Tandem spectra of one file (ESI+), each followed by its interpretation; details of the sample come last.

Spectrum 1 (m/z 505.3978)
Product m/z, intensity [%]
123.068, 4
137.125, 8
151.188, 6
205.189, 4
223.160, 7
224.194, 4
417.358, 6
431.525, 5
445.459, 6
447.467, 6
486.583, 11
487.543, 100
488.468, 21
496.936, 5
Tentative composition C30H53N2O4+. This scan alone may not settle the call. Retention time: 62.7 min.

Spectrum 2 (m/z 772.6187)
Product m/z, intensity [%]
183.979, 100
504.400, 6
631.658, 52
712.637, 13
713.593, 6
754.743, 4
Tentative composition C44H87NO7P+. This scan alone may not settle the call. Confidence 0.69. Retention time: 62.7 min.

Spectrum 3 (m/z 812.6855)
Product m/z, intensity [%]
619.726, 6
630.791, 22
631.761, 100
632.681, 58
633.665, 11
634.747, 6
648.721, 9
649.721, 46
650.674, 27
Tentative composition C48H95NO6P+. Another ion of the same compound would help confirm this. Retention time: 62.8 min.

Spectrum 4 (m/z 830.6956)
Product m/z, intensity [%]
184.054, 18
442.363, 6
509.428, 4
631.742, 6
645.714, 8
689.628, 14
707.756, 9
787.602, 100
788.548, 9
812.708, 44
Composition C48H97NO7P+; not identified further. This scan alone may not settle the call. Some main peaks are unassigned, so the spectrum may be mixed. Retention time: 62.8 min.

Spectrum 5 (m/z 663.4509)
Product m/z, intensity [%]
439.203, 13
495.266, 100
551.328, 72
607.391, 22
[M+H]+ of C42H63O4P; probably Tris(2,4-di-tert-butylphenyl)phosphate, CC(C)(C)c1ccc(OP(=O)(Oc2ccc(C(C)(C)C)cc2C(C)(C)C)Oc2ccc(C(C)(C)C)cc2C(C)(C)C)c(C(C)(C)C)c1 or a near isomer. Confidence 0.75. Retention time: 63.1 min.
Structure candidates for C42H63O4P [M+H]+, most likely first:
- Tris(2,4-di-tert-butylphenyl)phosphate, CC(C)(C)c1ccc(OP(=O)(Oc2ccc(C(C)(C)C)cc2C(C)(C)C)Oc2ccc(C(C)(C)C)cc2C(C)(C)C)c(C(C)(C)C)c1: 40%
- tris(3,5-ditert-butylphenyl) phosphate, CC(C)(C)c1cc(OP(=O)(Oc2cc(C(C)(C)C)cc(C(C)(C)C)c2)Oc2cc(C(C)(C)C)cc(C(C)(C)C)c2)cc(C(C)(C)C)c1: 4%
- something else: 56%
Peaks:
- 439.203 C26H32O4P+
- 495.266 C30H40O4P+ (C12H24 lost)
- 551.328 C34H48O4P+ (C8H16 lost)
- 607.391 C38H56O4P+ (C4H8 lost)

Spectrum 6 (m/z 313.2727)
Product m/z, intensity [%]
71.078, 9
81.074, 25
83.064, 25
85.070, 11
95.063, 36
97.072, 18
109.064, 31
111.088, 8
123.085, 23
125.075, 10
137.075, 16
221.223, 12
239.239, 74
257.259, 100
Tentative composition C19H37O3+. This scan alone may not settle the call. Some main peaks are unassigned, so the spectrum may be mixed. Retention time: 63.2 min.

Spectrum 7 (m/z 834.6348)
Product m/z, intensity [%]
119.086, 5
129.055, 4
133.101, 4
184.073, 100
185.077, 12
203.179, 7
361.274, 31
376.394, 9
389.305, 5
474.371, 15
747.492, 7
Tentative composition C49H89NO7P+. Confidence 0.80. Retention time: 63.2 min.
Peaks:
- 119.086 C9H11+
- 129.055 C6H9O3+
- 133.101 C10H13+
- 184.073 C5H15NO4P+
- 203.179 C15H23+
- 361.274 C23H37O3+
- 376.394 C26H50N+
- 389.305 C25H41O3+
- 474.371 C26H53NO4P+

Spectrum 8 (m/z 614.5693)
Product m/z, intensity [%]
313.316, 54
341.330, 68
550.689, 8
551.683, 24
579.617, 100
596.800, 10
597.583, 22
Tentative composition C37H76NO5+. This scan alone may not settle the call. Some main peaks are unassigned, so the spectrum may be mixed. Retention time: 63.3 min.

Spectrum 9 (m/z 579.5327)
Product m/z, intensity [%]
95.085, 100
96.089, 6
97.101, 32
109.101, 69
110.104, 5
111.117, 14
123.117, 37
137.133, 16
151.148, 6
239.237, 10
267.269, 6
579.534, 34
Tentative composition C37H71O4+. Retention time: 63.3 min.
Peaks:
- 95.085 C7H11+
- 97.101 C7H13+
- 109.101 C8H13+
- 111.117 C8H15+
- 123.117 C9H15+
- 137.133 C10H17+
- 151.148 C11H19+
- 239.237 C16H31O+
- 267.269 C18H35O+
- 579.534 C37H71O4+ precursor

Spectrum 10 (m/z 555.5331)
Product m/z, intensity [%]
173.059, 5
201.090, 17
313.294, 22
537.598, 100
Tentative composition C35H71O4+. This scan alone may not settle the call. Some main peaks are unassigned, so the spectrum may be mixed. Retention time: 63.4 min.

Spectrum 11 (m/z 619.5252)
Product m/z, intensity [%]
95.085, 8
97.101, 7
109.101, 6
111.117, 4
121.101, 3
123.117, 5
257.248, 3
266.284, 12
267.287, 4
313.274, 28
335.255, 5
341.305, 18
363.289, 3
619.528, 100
Ion C37H72NaO5+, likely [M+Na]+ of C37H72O5; structure open. Confidence 0.87. Retention time: 63.4 min.
Peaks:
- 95.085 C7H11+
- 97.101 C7H13+
- 109.101 C8H13+
- 111.117 C8H15+
- 121.101 C9H13+
- 123.117 C9H15+
- 257.248 C16H33O2+
- 313.274 C19H37O3+
- 335.255 C19H36NaO3+
- 341.305 C21H41O3+
- 363.289 C21H40NaO3+
- 619.528 C37H72NaO5+ precursor

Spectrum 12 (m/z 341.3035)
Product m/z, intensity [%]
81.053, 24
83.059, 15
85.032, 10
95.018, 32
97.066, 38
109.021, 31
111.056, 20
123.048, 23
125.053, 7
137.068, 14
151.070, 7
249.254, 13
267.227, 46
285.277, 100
Composition C21H41O3+; not identified further. This scan alone may not settle the call. Retention time: 63.4 min.

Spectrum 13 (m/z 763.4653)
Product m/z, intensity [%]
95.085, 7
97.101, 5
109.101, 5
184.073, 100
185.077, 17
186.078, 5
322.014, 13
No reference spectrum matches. No confident formula. By mass alone: 109.101 C8H13+, 95.085 C7H11+. Retention time: 63.4 min.

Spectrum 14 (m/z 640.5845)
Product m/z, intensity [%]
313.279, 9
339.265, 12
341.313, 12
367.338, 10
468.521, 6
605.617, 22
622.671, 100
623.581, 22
Likely inorganic or metal-containing ion. Confidence 0.80. Retention time: 63.5 min.

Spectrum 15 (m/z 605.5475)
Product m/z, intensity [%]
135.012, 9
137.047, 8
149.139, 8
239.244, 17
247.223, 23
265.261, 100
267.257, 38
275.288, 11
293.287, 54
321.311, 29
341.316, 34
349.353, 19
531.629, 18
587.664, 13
Composition C39H73O4+; not identified further. This scan alone may not settle the call. Retention time: 63.5 min.

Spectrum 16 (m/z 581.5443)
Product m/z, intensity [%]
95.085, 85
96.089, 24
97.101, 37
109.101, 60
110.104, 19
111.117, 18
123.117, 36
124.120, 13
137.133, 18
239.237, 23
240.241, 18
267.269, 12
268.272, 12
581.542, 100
Likely inorganic or metal-containing ion. This scan alone may not settle the call. Confidence 0.55. Retention time: 63.5 min.

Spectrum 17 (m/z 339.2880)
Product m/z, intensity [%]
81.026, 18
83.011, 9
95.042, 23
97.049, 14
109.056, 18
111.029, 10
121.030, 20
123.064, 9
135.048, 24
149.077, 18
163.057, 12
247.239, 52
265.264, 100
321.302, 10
Composition C21H39O3+; not identified further. This scan alone may not settle the call. Some main peaks are unassigned, so the spectrum may be mixed. Retention time: 63.6 min.

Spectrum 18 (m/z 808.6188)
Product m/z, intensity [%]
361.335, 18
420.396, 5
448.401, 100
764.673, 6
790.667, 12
Composition C47H87NO7P+; not identified further. This scan alone may not settle the call. Retention time: 63.6 min.

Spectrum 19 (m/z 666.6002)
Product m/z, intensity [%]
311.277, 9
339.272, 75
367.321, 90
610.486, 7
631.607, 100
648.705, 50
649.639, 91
Tentative composition C41H80NO5+. Some main peaks are unassigned, so the spectrum may be mixed. Retention time: 63.7 min.

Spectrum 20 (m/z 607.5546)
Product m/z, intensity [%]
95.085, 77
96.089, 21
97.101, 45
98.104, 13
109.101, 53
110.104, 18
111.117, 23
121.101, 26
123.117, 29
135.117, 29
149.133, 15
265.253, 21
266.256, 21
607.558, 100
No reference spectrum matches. Ranked ion formulas (unconfirmed): C41H71N2O+ 0.09. By mass alone: 149.133 C11H17+, 135.117 C10H15+, 123.117 C9H15+, 121.101 C9H13+, 111.117 C8H15+, 109.101 C8H13+, 97.101 C7H13+, 95.085 C7H11+. Retention time: 63.7 min.

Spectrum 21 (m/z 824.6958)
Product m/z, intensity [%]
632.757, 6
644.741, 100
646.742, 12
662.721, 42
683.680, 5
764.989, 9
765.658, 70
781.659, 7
Tentative composition C49H94NO8+. This scan alone may not settle the call. Confidence 0.85. Retention time: 63.8 min.
Peaks:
- 662.721 C45H92NO+ (C4H2O7 lost)
- 765.658 C47H89O7+ (C2H5NO lost)
- 781.659 C47H89O8+ (C2H5N lost)

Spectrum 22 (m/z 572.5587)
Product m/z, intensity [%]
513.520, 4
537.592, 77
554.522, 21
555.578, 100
Likely inorganic or metal-containing ion. Confidence 0.65. Retention time: 63.8 min.

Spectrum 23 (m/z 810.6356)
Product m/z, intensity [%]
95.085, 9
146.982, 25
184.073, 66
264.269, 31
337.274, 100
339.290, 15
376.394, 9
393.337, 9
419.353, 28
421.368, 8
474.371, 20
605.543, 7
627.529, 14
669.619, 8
Tentative composition C47H89NO7P+. Confidence 0.59. Retention time: 63.8 min.
Peaks:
- 95.085 C7H11+
- 184.073 C5H15NO4P+
- 264.269 C18H34N+
- 337.274 C21H37O3+
- 339.290 C21H39O3+
- 376.394 C26H50N+
- 393.337 C25H45O3+
- 419.353 C27H47O3+
- 421.368 C27H49O3+
- 474.371 C26H53NO4P+
- 669.619 C45H81O3+ (C2H8NO4P lost)

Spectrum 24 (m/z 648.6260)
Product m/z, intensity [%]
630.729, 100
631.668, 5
Composition C42H82NO3+; not identified further. This scan alone may not settle the call. Some main peaks are unassigned, so the spectrum may be mixed. Retention time: 63.9 min.

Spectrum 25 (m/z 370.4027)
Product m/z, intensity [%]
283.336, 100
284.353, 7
Tentative composition C24H52NO+. Confidence 0.88. Retention time: 63.9 min.
Peaks:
- 283.336 C20H43+ (C4H9NO lost)

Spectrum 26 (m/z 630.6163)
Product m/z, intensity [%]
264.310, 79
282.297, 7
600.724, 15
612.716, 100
Composition C42H80NO2+; not identified further. This scan alone may not settle the call. Some main peaks are unassigned, so the spectrum may be mixed. Retention time: 64.0 min.

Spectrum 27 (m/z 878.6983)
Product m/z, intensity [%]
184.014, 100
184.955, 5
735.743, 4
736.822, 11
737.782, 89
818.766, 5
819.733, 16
Composition C52H97NO7P+; not identified further. Another ion of the same compound would help confirm this. Retention time: 64.0 min.

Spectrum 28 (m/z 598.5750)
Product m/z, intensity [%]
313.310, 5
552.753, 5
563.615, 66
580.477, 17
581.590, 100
Tentative composition C37H76NO4+. Retention time: 64.0 min.

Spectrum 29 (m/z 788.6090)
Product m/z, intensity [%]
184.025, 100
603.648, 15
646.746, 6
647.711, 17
Ion C44H87NO8P+, likely [M+H]+ of C44H86NO8P; structure open. Confidence 0.87. Retention time: 64.0 min.
Peaks:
- 184.025 C7H6NO5+

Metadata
Organism: Homo sapiens
Acquired on: LTQ Orbitrap Velos
Study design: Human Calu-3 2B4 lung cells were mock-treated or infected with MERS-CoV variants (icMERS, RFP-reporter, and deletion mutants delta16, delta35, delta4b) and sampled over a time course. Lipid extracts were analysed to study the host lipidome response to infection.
Material: Calu-3 2B4 cells
Time: 0 hours
Method: lipidomics, positive mode
Treatment: icMERS-CoV infection
Dataset: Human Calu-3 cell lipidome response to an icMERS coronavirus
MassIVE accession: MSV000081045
